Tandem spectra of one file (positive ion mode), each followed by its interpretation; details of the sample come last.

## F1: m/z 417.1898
Large [over 10%]: 353.1745 [C22H25O4+ (loss of CH2O2 + H2O)],399.1807 [C23H27O6+ (loss of H2O)],417.1896 [C23H29O7+ (precursor)] | Small [up to 10%]: 95.0856 [C7H11+],105.0699 [C8H9+],107.0855 [C8H11+],109.0649 [C7H9O+],157.1015 [C12H13+],159.1171 [C12H15+],195.1168 [C15H15+],237.1280 [C17H17O+ (loss of C6H12O6)],255.1385 [C17H19O2+ (loss of C6H10O5)],279.1368,293.1537 [C20H21O2+ (loss of C3H8O5)],311.1636 [C20H23O3+ (loss of C3H6O4)],325.1800 [C21H25O3+ (loss of C2H4O4)],339.1592 [C21H23O4+ (loss of C2H6O3)],355.1880,371.1862 [C22H27O5+ (loss of CH2O2)],381.1686,399.1407,399.2194
Assignment: Ion formula probably C23H29O7+. Confidence 0.82. Elutes at 439 s.

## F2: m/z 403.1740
Large [over 10%]: 357.1696 [C21H25O5+ (loss of CH2O2)],385.1596,385.2068,403.1734 [C22H27O7+ (precursor)] | Small [up to 10%]: 95.0856 [C7H11+],107.0857 [C8H11+],119.0857 [C9H11+],121.1016 [C9H13+],135.0802 [C9H11O+],171.1170 [C13H15+],197.1328 [C15H17+],209.1328 [C16H17+ (loss of C6H10O7)],225.1279 [C16H17O+ (loss of C6H10O6)],237.1275 [C17H17O+ (loss of C5H10O6)],255.1382 [C17H19O2+ (loss of C5H8O5)],279.1381 [C19H19O2+ (loss of C3H8O5)],293.1530 [C20H21O2+ (loss of C2H6O5)],339.1957,343.1547 [C20H23O5+ (loss of C2H4O2)],357.2072,367.1527,367.1906
Assignment: Ion formula probably C22H27O7+. This scan alone may not settle the call. Confidence 0.78. Elutes at 450 s.

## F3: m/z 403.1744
Large [over 10%]: 385.2069,403.1731 [C22H27O7+ (precursor)] | Small [up to 10%]: 81.0702 [C6H9+],119.0856 [C9H11+],145.1014 [C11H13+],171.1164 [C13H15+],173.0959 [C12H13O+],185.0964 [C13H13O+],227.1072 [C15H15O2+ (loss of C7H12O5)],251.1427 [C18H19O+ (loss of C4H8O6)],265.1582 [C19H21O+ (loss of C3H6O6)],297.1479 [C19H21O3+ (loss of C3H6O4)],311.1642 [C20H23O3+ (loss of C2H4O4)],321.1853,325.1806 [C21H25O3+ (loss of CH2O4)],339.1580,339.1968,357.1689 [C21H25O5+ (loss of CH2O2)],357.2071,359.1831,367.1954,385.1595
Assignment: Ion formula probably C22H27O7+. This scan alone may not settle the call. Confidence 0.86. Elutes at 456 s.

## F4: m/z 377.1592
Large [over 10%]: 157.1010 [C12H13+],159.1166 [C12H15+],171.1170 [C13H15+],183.1171 [C14H15+ (loss of C6H10O7)],243.1382 [C16H19O2+ (loss of C4H6O5)],271.1330 [C17H19O3+ (loss of C3H6O4)],285.1497,295.1695,299.1651 [C19H23O3+ (loss of CH2O4)],313.1432 [C19H21O4+ (loss of CH2O2 + H2O)],313.1801,331.1540 [C19H23O5+ (loss of CH2O2)],331.1909,341.1757,359.1483 [C20H23O6+ (loss of H2O)],359.1863,377.1578 [C20H25O7+ (precursor)] | Small [up to 10%]: 173.0957 [C12H13O+],197.1319 [C15H17+ (loss of C5H8O7)],211.1122 [C15H15O+ (loss of C5H10O6)],267.1386 [C18H19O2+ (loss of C2H6O5)],317.1754
Assignment: The ion is C20H25O7+. Confidence 1.00. Elutes at 431 s.

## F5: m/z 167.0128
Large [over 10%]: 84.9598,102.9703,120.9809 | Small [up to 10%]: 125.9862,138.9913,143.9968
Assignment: Likely inorganic or metal-containing ion. Confidence 0.80. Elutes at 446 s.

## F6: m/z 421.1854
Large [over 10%]: 95.0855 [C7H11+],107.0856 [C8H11+],121.1014 [C9H13+],145.1016 [C11H13+],157.1013 [C12H13+],171.1175 [C13H15+],187.1120 [C13H15O+],241.1221 [C16H17O2+ (loss of C6H12O6)],283.1330 [C18H19O3+ (loss of C4H10O5)],311.1650 [C20H23O3+ (loss of C2H6O5)],315.1581,339.1584 [C21H23O4+ (loss of CH6O4)],339.1963,343.1534 [C20H23O5+ (loss of C2H6O3)],357.1699 [C21H25O5+ (loss of CH2O2 + H2O)],357.2065,375.1801 [C21H27O6+ (loss of CH2O2)],385.1643 [C22H25O6+ (loss of 2 H2O)],385.2012,403.1685,403.2142,421.1857 [C22H29O8+ (precursor)]
Assignment: C22H29O8+; most likely C22H28O8 as [M+H]+. No structure assigned. Confidence 0.83. Elutes at 448 s.

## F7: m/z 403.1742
Large [over 10%]: 385.1612,403.1738 [C22H27O7+ (precursor)] | Small [up to 10%]: 93.0700 [C7H9+],119.0857 [C9H11+],121.1013 [C9H13+],157.1013 [C12H13+],171.1166 [C13H15+],199.1123 [C14H15O+],251.1441 [C18H19O+ (loss of C4H8O6)],283.1338 [C18H19O3+ (loss of C4H8O4)],283.1712,311.1646 [C20H23O3+ (loss of C2H4O4)],325.1431 [C20H21O4+ (loss of C2H6O3)],325.1803 [C21H25O3+ (loss of CH2O4)],339.1590 [C21H23O4+ (loss of CH2O2 + H2O)],339.1963,357.1671,357.2072,359.1831,367.1931,371.1471,385.2098
Assignment: Ion formula probably C22H27O7+. This scan alone may not settle the call. Confidence 0.83. Elutes at 436 s.

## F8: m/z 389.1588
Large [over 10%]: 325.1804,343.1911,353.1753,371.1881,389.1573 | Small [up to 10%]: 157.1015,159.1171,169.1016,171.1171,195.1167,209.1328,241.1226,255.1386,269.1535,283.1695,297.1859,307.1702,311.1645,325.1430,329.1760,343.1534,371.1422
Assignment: Losses from the precursor: CH2O2 to 343.1534, CH2O2 + H2O to 325.1430. Low-mass fragments fit 171.1171 C13H15+, 169.1016 C13H13+, 159.1171 C12H15+, 157.1015 C12H13+. Elutes at 428 s.

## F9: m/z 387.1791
Large [over 10%]: 341.1752 [C21H25O4+ (loss of CH2O2)],369.1700 [C22H25O5+ (loss of H2O)],387.1792 [C22H27O6+ (precursor)] | Small [up to 10%]: 95.0856 [C7H11+],107.0857 [C8H11+],109.0649 [C7H9O+],121.1011 [C9H13+],123.0804 [C8H11O+],135.0804 [C9H11O+],157.1010 [C12H13+],159.1170 [C12H15+],171.1173 [C13H15+],183.1172 [C14H15+],185.1332 [C14H17+],199.1115 [C14H15O+ (loss of C8H12O5)],225.1279 [C16H17O+ (loss of C6H10O5)],281.1545 [C19H21O2+ (loss of C3H6O4)],295.1703 [C20H23O2+ (loss of C2H4O4)],323.1645 [C21H23O3+ (loss of CH2O2 + H2O)],351.1595 [C22H23O4+ (loss of 2 H2O)],369.1315,369.2075
Assignment: The ion is C22H27O6+. This scan alone may not settle the call. Confidence 0.90. Elutes at 429 s.

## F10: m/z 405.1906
Large [over 10%]: 119.0855 [C9H11+],145.1014 [C11H13+],157.1012 [C12H13+],171.1166 [C13H15+],281.1535 [C19H21O2+ (loss of C3H8O5)],295.1691 [C20H23O2+ (loss of C2H6O5)],299.1644 [C19H23O3+ (loss of C3H6O4)],323.1642 [C21H23O3+ (loss of CH6O4)],327.1591 [C20H23O4+ (loss of C2H6O3)],341.1754 [C21H25O4+ (loss of CH2O2 + H2O)],359.1859 [C21H27O5+ (loss of CH2O2)],369.1697 [C22H25O5+ (loss of 2 H2O)],387.1792,405.1901 [C22H29O7+ (precursor)] | Small [up to 10%]: 105.0701 [C8H9+],107.0855 [C8H11+],123.0806 [C8H11O+],197.1329 [C15H17+],225.1275 [C16H17O+ (loss of C6H12O6)],239.1440 [C17H19O+ (loss of C5H10O6)],285.1486 [C18H21O3+ (loss of C4H8O4)],313.1796 [C20H25O3+ (loss of C2H4O4)]
Assignment: C22H29O7+; most likely C22H28O7 as [M+H]+. No structure assigned. Confidence 0.86. Elutes at 435 s.

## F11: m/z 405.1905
Large [over 10%]: 183.1168 [C14H15+],281.1542 [C19H21O2+ (loss of C3H8O5)],295.1692 [C20H23O2+ (loss of C2H6O5)],341.1746 [C21H25O4+ (loss of CH2O2 + H2O)],359.1859 [C21H27O5+ (loss of CH2O2)],369.1691 [C22H25O5+ (loss of 2 H2O)],387.1776,405.1898 [C22H29O7+ (precursor)] | Small [up to 10%]: 95.0855 [C7H11+],107.0855 [C8H11+],121.1012 [C9H13+],145.1013 [C11H13+],171.1168 [C13H15+],187.1119 [C13H15O+],271.1698 [C18H23O2+ (loss of C4H6O5)],285.1485 [C18H21O3+ (loss of C4H8O4)],299.1642 [C19H23O3+ (loss of C3H6O4)],313.1797 [C20H25O3+ (loss of C2H4O4)],327.1590 [C20H23O4+ (loss of C2H6O3)],341.2135,345.1700 [C20H25O5+ (loss of C2H4O2)],387.2188
Assignment: C22H29O7+; most likely C22H28O7 as [M+H]+. No structure assigned. Confidence 0.86. Elutes at 454 s.

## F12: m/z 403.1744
Large [over 10%]: 385.1598,385.2070,403.1735 [C22H27O7+ (precursor)] | Small [up to 10%]: 107.0856 [C8H11+],119.0855 [C9H11+],145.1015 [C11H13+],147.0803 [C10H11O+],171.1169 [C13H15+],211.1122 [C15H15O+ (loss of C7H12O6)],279.1384 [C19H19O2+ (loss of C3H8O5)],297.1484 [C19H21O3+ (loss of C3H6O4)],311.1646 [C20H23O3+ (loss of C2H4O4)],321.1852,325.1432 [C20H21O4+ (loss of C2H6O3)],339.1593 [C21H23O4+ (loss of CH2O2 + H2O)],339.1945,341.1721,343.1539 [C20H23O5+ (loss of C2H4O2)],357.1700 [C21H25O5+ (loss of CH2O2)],357.2076,367.1530,367.1909
Assignment: Ion formula probably C22H27O7+. This scan alone may not settle the call. Confidence 0.75. Elutes at 443 s.

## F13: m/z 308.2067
Large [over 10%]: 89.0597 [C4H9O2+],107.0702 [C4H11O3+],111.0441 [C6H7O2+ (loss of C8H23NO4)],145.1223 [C8H17O2+ (loss of C6H13NO4)],155.0702 [C8H11O3+ (loss of C6H19NO3)],163.1329 [C8H19O3+ (loss of C6H11NO3)],173.0808 | Small [up to 10%]: 83.0492,101.0597 [C5H9O2+],101.0961 [C6H13O+],129.0546 [C6H9O3+ (loss of C8H21NO3)],147.0651,157.0859 [C8H13O3+ (loss of C6H17NO3)],217.1071,255.1591 [C14H23O4+ (loss of 2 H2O + NH3)],273.1700 [C14H25O5+ (loss of H2O + NH3)],291.1824
Assignment: The ion is C14H30NO6+. Confidence 1.00. Elutes at 453 s.

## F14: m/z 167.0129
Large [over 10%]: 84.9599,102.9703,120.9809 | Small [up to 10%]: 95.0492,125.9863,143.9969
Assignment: Likely inorganic or metal-containing ion. Confidence 0.80. Elutes at 434 s.

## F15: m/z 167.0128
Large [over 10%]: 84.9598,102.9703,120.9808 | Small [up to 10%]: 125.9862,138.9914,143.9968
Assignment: Likely inorganic or metal-containing ion. Confidence 0.80. Elutes at 452 s.

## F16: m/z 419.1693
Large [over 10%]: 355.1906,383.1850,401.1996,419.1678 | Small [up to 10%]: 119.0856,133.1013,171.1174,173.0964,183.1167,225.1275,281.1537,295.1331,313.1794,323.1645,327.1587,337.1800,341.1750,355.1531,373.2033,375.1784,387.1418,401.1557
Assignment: Losses from the precursor: CH2O2 + H2O to 355.1531. Low-mass fragments fit 171.1174 C13H15+, 133.1013 C10H13+, 119.0856 C9H11+. Elutes at 431 s.

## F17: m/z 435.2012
Large [over 10%]: 95.0856 [C7H11+],107.0856 [C8H11+],109.0650 [C7H9O+],119.0856 [C9H11+],135.0807 [C9H11O+],171.1171 [C13H15+],175.0758 [C11H11O2+],197.1324 [C15H17+],203.1067 [C13H15O2+],209.1331 [C16H17+],225.1282 [C16H17O+],283.1701 [C19H23O2+ (loss of C4H8O6)],311.1639 [C20H23O3+ (loss of C3H8O5)],325.1809 [C21H25O3+ (loss of C2H6O5)],329.1746 [C20H25O4+ (loss of C3H6O4)],339.1592 [C21H23O4+ (loss of C2H8O4)],353.1755 [C22H25O4+ (loss of CH6O4)],357.1708 [C21H25O5+ (loss of C2H6O3)],371.1849 [C22H27O5+ (loss of CH2O2 + H2O)],389.1953 [C22H29O6+ (loss of CH2O2)],399.1787,417.1901 [C23H29O7+ (loss of H2O)]
Assignment: C23H31O8+; most likely C23H30O8 as [M+H]+. No structure assigned. Confidence 0.71. Elutes at 432 s.

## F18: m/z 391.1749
Large [over 10%]: 149.0235 [C8H5O3+],167.0341 [C8H7O4+],391.1734 [C21H27O7+ (precursor)] | Small [up to 10%]: 107.0855,119.0855,133.1007,171.1172,183.1170,197.1328,241.1222,267.1381 [C18H19O2+ (loss of C3H8O5)],281.1534,309.1483,313.1440 [C19H21O4+ (loss of C2H6O3)],327.1591 [C20H23O4+ (loss of CH2O2 + H2O)],327.1952,331.1534,345.1699 [C20H25O5+ (loss of CH2O2)],355.1530,355.1887,373.1599,373.2086
Assignment: C21H27O7+; most likely C21H26O7 as [M+H]+. No structure assigned. Confidence 0.82. Elutes at 436 s.

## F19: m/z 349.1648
Large [over 10%]: 145.1009 [C11H13+],157.1015 [C12H13+ (loss of C7H12O6)],159.1170 [C12H15+ (loss of C7H10O6)],171.1166 [C13H15+ (loss of C6H10O6)],173.1325 [C13H17+ (loss of C6H8O6)],183.1169 [C14H15+ (loss of C5H10O6)],187.1116 [C13H15O+ (loss of C6H10O5)],197.1319 [C15H17+ (loss of C4H8O6)],201.1273 [C14H17O+ (loss of C5H8O5)],225.1278 [C16H17O+ (loss of C3H8O5)],229.1226 [C15H17O2+ (loss of C4H8O4)],243.1382 [C16H19O2+ (loss of C3H6O4)],257.1538 [C17H21O2+ (loss of C2H4O4)],271.1331 [C17H19O3+ (loss of C2H6O3)],285.1488 [C18H21O3+ (loss of CH2O2 + H2O)],285.1847,303.1591 [C18H23O4+ (loss of CH2O2)],313.1434 [C19H21O4+ (loss of 2 H2O)],313.1798,331.1539 [C19H23O5+ (loss of H2O)],331.1910,349.1635 [C19H25O6+ (precursor)]
Assignment: C19H25O6+; most likely C19H24O6 as [M+H]+. No structure assigned. Confidence 0.88. Elutes at 441 s.

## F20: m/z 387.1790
Large [over 10%]: 369.1686,387.1785 [C22H27O6+ (precursor)] | Small [up to 10%]: 81.0700 [C6H9+],95.0856 [C7H11+],107.0855 [C8H11+],119.0857 [C9H11+],121.1014 [C9H13+],145.1013 [C11H13+],157.1018 [C12H13+],159.1170 [C12H15+],195.1169 [C15H15+ (loss of C7H12O6)],207.1167 [C16H15+ (loss of C6H12O6)],225.1280 [C16H17O+ (loss of C6H10O5)],263.1432 [C19H19O+ (loss of C3H8O5)],281.1530 [C19H21O2+ (loss of C3H6O4)],295.1696 [C20H23O2+ (loss of C2H4O4)],309.1464,323.1639 [C21H23O3+ (loss of CH2O2 + H2O)],327.1599 [C20H23O4+ (loss of C2H4O2)],341.1743 [C21H25O4+ (loss of CH2O2)],341.2119,369.2077
Assignment: The ion is C22H27O6+. This scan alone may not settle the call. Confidence 0.92. Elutes at 455 s.

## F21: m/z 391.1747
Large [over 10%]: 149.0234 [C8H5O3+],167.0338 [C8H7O4+],391.1727 [C21H27O7+ (precursor)] | Small [up to 10%]: 107.0854,157.1007,159.1169,187.1117,197.1326,211.1478,225.1274,239.1426,285.1485,299.1641,313.1435 [C19H21O4+ (loss of C2H6O3)],327.1586 [C20H23O4+ (loss of CH2O2 + H2O)],327.1957,345.1695 [C20H25O5+ (loss of CH2O2)],345.2071,355.1928,359.1473,373.1602,373.2057
Assignment: C21H27O7+; most likely C21H26O7 as [M+H]+. No structure assigned. Confidence 0.82. Elutes at 449 s.

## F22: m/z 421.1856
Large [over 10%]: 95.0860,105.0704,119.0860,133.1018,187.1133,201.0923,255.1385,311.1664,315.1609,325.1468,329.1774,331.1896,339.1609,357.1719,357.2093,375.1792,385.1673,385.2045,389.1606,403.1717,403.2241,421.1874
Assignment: The ion is C22H29O8+. This scan alone may not settle the call. Elutes at 433 s.

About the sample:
Source given for the study: environmental samples
Instrument: Q Exactive
Method: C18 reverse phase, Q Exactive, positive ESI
Extract: solid phase extraction (PPL), methanol
Material: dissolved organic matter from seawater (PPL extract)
Title: Lab ETNP 2017 and 2018
